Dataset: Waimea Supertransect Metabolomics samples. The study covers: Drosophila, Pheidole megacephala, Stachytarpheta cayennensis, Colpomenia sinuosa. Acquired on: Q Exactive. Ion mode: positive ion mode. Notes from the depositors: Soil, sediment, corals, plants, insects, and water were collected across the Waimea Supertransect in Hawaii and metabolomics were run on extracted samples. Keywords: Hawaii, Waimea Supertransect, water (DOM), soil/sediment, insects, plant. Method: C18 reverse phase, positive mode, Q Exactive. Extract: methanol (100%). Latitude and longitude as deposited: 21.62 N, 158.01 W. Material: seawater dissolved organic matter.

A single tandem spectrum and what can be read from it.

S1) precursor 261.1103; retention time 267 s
strong (>30%): 261.111 [C13H18NaO4+ (precursor)]
medium (5-30%): 201.055 201.091 [C13H13O2+] 201.128 243.102
weak (<5%): 137.060 [C8H9O2+] 145.102 [C11H13+] 159.081 [C11H11O+] 159.117 [C12H15+] 173.096 [C12H13O+] 173.133 187.076 [C12H11O2+] 187.112 [C13H15O+] 215.108 215.144 229.086 243.065 243.138
What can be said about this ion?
C13H18NaO4+; most likely C13H18O4 as [M+Na]+. No structure assigned. This scan alone may not settle the call. Confidence 0.83.
